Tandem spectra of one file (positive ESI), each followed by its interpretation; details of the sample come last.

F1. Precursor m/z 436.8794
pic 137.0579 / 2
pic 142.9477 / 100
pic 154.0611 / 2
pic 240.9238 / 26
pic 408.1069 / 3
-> Probably not a sample metabolite as such: salt cluster ion, C4H11O12P2Na2K2+. Estimated probability 0.65.

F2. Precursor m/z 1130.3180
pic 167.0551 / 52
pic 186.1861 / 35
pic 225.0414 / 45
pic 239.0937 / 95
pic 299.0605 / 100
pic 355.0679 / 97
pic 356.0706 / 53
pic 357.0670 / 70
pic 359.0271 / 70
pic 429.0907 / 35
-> Reads as siloxane background ion. Estimated probability 0.95.

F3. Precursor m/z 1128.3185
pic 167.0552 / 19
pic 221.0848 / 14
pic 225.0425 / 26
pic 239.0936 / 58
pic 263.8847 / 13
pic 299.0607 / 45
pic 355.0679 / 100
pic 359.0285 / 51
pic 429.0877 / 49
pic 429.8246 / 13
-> Reads as siloxane background ion. Estimated probability 0.95.

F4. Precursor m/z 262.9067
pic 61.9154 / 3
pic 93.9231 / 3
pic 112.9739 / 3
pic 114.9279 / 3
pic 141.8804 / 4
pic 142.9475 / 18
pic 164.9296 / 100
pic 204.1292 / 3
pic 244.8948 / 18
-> Reads as inorganic or metal-containing ion. Estimated probability 0.80.

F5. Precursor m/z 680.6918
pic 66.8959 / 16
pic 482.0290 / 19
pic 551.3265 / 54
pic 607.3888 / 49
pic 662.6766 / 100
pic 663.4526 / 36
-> C44H90NO3+; most likely C44H89NO3 as [M+H]+. No structure assigned. Some main peaks are unassigned, so the spectrum may be mixed.

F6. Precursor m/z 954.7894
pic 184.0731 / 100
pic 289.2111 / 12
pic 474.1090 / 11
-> Ion formula probably C56H109NO8P+. Likely class: Glycerophospholipids. Estimated probability 0.81.

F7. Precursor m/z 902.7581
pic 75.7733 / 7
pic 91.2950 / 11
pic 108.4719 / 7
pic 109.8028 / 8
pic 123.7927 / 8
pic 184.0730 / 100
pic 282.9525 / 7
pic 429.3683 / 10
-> C52H105NO8P+; most likely C52H104NO8P as [M+H]+. No structure assigned. Likely class: Glycerophospholipids. Estimated probability 0.87.

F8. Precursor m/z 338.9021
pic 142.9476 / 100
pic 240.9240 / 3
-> Probably not a sample metabolite as such: salt cluster ion, C4H8O8PNa2K2+. Estimated probability 0.69.

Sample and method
Sample origin: Homo sapiens
MS platform: Thermo Q Exactive Orbitrap
Genotype: THEM6 overexpression
Material: prostate cancer cells
Extract: butanol-methanol 1:1
Strain: CWR22res
This injection: chromatography: Reversed phase; Acquity CSH C18 (100 x 2.1mm, 1.7um); condition: CWR22res_T6_OE
Study: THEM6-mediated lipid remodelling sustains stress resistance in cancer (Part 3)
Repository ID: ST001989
